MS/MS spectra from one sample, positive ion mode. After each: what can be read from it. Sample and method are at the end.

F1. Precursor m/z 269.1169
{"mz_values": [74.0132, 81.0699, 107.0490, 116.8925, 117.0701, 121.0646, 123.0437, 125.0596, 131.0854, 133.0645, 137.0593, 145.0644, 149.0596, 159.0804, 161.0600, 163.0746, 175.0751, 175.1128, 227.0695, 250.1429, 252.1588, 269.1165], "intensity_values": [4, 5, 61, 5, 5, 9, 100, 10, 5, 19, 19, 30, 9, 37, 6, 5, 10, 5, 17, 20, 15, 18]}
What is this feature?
C17H17O3+; most likely C17H16O3 as [M+H]+. No structure assigned. Confidence 0.75. Retention time: 3.1 min.
Peaks:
  81.0699 C6H9+
  107.0490 C7H7O+
  117.0701 C9H9+
  121.0646 C8H9O+
  123.0437 C7H7O2+
  125.0596 C7H9O2+
  131.0854 C10H11+
  133.0645 C9H9O+
  137.0593 C8H9O2+
  145.0644 C10H9O+
  149.0596 C9H9O2+
  159.0804 C11H11O+
  161.0600 C10H9O2+
  163.0746 C10H11O2+
  175.0751 C11H11O2+ (loss of C6H6O)
  227.0695 C14H11O3+ (loss of C3H6)
  269.1165 precursor

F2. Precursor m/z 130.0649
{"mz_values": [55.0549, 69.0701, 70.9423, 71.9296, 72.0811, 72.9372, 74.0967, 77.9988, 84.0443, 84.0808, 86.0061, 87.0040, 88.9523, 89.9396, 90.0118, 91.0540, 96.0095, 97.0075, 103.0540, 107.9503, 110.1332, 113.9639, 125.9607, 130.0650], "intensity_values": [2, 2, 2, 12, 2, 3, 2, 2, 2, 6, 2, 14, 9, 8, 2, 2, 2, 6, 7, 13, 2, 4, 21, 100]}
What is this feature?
Ion formula probably C9H8N+. May be an in-source fragment. Retention time: 3.1 min.

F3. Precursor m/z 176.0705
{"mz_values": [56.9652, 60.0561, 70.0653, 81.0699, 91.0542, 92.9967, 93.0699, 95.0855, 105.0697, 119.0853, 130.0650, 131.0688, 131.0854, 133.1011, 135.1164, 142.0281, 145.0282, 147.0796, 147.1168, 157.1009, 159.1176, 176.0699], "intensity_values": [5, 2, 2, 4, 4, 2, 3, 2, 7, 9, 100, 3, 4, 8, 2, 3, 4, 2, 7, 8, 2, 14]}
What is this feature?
[M+H]+ of C10H9NO2; best candidate, uncertain: Indole-3-acetic acid, O=C(O)Cc1c[nH]c2ccccc12. Confidence 0.59. Retention time: 3.1 min.
Peaks:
  91.0542 C7H7+ (loss of C3H3NO2)
  105.0697 C8H9+ (loss of C2HNO2)
  130.0650 C9H8N+ (loss of CH2O2)
  145.0282 C9H5O2+ (loss of CH5N)
  176.0699 precursor
Structure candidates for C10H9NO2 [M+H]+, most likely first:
  Indole-3-acetic acid, O=C(O)Cc1c[nH]c2ccccc12: 0.59
  none of these: 0.41

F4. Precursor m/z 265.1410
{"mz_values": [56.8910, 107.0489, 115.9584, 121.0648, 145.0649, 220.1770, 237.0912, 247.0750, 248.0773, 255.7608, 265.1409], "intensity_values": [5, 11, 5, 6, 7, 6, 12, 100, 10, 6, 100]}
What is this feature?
Unassigned. Retention time: 3.1 min.

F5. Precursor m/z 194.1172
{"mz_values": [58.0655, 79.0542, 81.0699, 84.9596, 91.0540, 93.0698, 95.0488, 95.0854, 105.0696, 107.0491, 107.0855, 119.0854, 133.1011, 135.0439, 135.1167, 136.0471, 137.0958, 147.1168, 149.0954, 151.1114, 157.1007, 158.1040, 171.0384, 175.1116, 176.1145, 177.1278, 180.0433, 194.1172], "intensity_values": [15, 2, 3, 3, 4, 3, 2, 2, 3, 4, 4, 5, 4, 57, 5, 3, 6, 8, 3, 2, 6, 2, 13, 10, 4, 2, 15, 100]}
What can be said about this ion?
C11H16NO2+; most likely C11H15NO2 as [M+H]+. No structure assigned. Confidence 0.75. Retention time: 3.1 min.
Peaks:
  58.0655 C3H8N+
  81.0699 C6H9+
  91.0540 C7H7+
  93.0698 C7H9+
  95.0854 C7H11+ (loss of C4H5NO2)
  105.0696 C8H9+ (loss of C3H7NO2)
  107.0491 C7H7O+ (loss of C4H9NO)
  107.0855 C8H11+ (loss of C3H5NO2)
  119.0854 C9H11+ (loss of C2H5NO2)
  133.1011 C10H13+ (loss of CH3NO2)
  135.0439 C8H7O2+ (loss of C3H9N)
  135.1167 C10H15+ (loss of CHNO2)
  137.0958 C9H13O+ (loss of C2H3NO)
  149.0954 C10H13O+ (loss of CH3NO)
  151.1114 C10H15O+ (loss of HNCO)
  194.1172 precursor

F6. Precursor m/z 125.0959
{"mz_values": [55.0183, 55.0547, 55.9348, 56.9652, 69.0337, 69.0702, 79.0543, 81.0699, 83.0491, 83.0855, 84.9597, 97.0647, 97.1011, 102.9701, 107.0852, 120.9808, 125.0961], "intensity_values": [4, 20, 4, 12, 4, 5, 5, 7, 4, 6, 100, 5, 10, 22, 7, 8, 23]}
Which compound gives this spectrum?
C8H13O+; most likely C8H12O as [M+H]+. No structure assigned. Some main peaks are unassigned, so the spectrum may be mixed. Retention time: 3.1 min.

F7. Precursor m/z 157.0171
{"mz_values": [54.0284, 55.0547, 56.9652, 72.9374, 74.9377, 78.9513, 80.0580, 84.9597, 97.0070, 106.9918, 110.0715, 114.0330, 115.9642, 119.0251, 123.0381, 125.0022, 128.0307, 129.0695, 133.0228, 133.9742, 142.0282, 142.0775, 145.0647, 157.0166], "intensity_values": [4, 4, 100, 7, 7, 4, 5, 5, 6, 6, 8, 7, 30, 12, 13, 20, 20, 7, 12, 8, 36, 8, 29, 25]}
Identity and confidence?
Reads as inorganic or metal-containing ion. A better scan would help confirm this. Confidence 0.78. Retention time: 3.2 min.

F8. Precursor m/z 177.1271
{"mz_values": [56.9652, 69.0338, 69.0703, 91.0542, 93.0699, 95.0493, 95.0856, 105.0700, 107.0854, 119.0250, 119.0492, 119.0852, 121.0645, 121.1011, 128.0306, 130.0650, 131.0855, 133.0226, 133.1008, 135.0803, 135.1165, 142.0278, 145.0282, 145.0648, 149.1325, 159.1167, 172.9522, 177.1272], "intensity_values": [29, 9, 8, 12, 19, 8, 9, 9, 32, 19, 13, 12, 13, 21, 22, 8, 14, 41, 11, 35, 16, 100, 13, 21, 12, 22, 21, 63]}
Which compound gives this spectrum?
Composition C12H17O+; not identified further. Retention time: 3.2 min.

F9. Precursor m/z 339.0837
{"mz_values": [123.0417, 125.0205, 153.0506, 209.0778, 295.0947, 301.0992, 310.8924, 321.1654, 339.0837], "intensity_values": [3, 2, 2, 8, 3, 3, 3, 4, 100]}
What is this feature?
Ion formula probably C17H16NaO6+. A better scan would help confirm this. Retention time: 3.2 min.

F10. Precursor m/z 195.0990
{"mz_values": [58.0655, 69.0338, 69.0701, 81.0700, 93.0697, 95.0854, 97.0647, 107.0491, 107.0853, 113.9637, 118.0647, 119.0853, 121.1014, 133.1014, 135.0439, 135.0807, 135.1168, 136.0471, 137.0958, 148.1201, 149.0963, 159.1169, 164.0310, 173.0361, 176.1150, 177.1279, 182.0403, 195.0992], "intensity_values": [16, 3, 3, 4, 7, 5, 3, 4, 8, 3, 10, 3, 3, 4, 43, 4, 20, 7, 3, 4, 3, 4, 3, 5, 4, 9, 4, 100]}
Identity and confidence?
Ion formula probably C9H16NaO3+. This spectrum alone may not be enough to confirm it. Retention time: 3.2 min.

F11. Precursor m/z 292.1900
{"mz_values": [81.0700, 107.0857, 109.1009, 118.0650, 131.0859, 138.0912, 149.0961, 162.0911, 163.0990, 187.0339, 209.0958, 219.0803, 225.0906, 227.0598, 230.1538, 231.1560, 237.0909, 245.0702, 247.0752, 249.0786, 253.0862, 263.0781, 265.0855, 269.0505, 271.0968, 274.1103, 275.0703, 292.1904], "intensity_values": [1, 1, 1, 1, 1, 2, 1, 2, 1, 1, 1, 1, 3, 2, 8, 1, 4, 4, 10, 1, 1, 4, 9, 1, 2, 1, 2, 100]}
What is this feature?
By mass alone: 149.0961 C10H13O+, 138.0912 C8H12NO+, 118.0650 C8H8N+, 109.1009 C8H13+, 107.0857 C8H11+, 81.0700 C6H9+. Retention time: 3.2 min.

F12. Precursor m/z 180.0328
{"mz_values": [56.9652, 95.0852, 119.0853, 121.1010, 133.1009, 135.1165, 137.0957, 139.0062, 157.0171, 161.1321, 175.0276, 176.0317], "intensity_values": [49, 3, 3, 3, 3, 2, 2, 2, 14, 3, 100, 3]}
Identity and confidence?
Reads as calcium adduct ion (CaC7H10NO2+). Confidence 0.60. Retention time: 3.2 min.

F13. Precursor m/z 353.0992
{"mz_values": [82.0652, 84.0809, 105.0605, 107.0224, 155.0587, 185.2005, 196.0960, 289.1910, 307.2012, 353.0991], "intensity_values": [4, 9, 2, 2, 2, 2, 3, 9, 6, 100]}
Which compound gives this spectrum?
By mass alone: 84.0809 C5H10N+, 82.0652 C5H8N+. Retention time: 3.2 min.

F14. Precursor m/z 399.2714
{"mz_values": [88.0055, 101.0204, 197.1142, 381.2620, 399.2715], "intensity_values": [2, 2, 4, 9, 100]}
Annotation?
Composition C20H40NaO6+; not identified further. Retention time: 3.2 min.

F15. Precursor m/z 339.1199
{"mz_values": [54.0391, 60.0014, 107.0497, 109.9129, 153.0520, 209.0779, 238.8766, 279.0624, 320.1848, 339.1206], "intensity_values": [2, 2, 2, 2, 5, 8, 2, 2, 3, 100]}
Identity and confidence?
Ion formula probably C18H20NaO5+. A better scan would help confirm this. Confidence 0.69. Retention time: 3.2 min.
Peaks:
  107.0497 C7H7O+
  153.0520 C6H10NaO3+
  209.0779 C9H14NaO4+
  279.0624 C15H12NaO4+ (loss of C3H8O)
  339.1206 precursor

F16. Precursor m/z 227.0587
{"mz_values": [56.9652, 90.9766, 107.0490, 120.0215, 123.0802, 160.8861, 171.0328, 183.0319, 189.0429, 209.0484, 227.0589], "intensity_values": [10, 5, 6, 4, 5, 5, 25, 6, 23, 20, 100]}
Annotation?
Reads as metal adduct ion. A better scan would help confirm this. Confidence 0.95. Retention time: 3.2 min.

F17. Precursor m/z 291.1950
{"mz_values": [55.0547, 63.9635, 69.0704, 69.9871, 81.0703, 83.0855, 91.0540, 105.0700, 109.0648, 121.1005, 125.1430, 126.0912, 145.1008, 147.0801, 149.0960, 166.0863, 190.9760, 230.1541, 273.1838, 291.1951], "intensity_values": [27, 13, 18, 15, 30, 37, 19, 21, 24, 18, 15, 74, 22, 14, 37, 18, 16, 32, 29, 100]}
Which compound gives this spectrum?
Ion formula probably C18H27O3+. Confidence 0.89. Retention time: 3.3 min.
Peaks:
  55.0547 C4H7+
  69.0704 C5H9+
  81.0703 C6H9+
  83.0855 C6H11+
  91.0540 C7H7+
  105.0700 C8H9+
  109.0648 C7H9O+
  121.1005 C9H13+
  145.1008 C11H13+
  147.0801 C10H11O+
  149.0960 C10H13O+
  273.1838 C18H25O2+ (loss of H2O)
  291.1951 precursor
Structure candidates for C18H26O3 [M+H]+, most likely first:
  CCC=CCC1C(=O)C=CC1CC(=O)OC1CCCCC1: 0.13
  none of these: 0.87

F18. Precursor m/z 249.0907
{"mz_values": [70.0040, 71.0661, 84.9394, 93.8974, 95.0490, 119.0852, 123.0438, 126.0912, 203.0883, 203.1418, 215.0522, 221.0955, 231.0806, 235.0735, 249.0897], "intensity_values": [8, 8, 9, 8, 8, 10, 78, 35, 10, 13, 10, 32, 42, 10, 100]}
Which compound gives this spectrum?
C17H13O2+; most likely C17H12O2 as [M+H]+. No structure assigned. A better scan would help confirm this. Confidence 0.73. Retention time: 3.3 min.
Peaks:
  95.0490 C6H7O+
  123.0438 C7H7O2+
  221.0955 C16H13O+ (loss of CO)
  231.0806 C17H11O+ (loss of H2O)
  249.0897 precursor
Structure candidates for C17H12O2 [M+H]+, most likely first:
  2,2'-spirobi[3H-indene]-1,1'-dione, O=C1c2ccccc2CC12Cc1ccccc1C2=O: 0.24
  5-phenyl-3-(phenylmethylene)furan-2(3H)-one, O=C1OC(c2ccccc2)=CC1=Cc1ccccc1: 0.12
  3'-methylidenespiro[fluorene-9,5'-oxolane]-2'-one, C=C1CC2(OC1=O)c1ccccc1-c1ccccc12: 0.05
  none of these: 0.59

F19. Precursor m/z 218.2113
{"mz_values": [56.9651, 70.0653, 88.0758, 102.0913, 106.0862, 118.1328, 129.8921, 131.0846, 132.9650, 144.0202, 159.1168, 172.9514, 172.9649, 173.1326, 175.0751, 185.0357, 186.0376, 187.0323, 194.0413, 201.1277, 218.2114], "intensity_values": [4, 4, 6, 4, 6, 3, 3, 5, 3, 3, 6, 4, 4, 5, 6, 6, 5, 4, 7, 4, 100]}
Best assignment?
Ion formula probably C12H28NO2+. Retention time: 3.3 min.

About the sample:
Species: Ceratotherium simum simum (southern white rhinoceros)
Mass spectrometer: Q Exactive
Material: feces
Extract: methanol-water (1:1)
Sex: female
Setting: zoo
Latitude and longitude as deposited: 32.88 N, 117.23 W
Health: healthy
Method: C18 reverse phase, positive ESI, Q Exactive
Data set: SD Zoo - Rhino fecal samples 2019
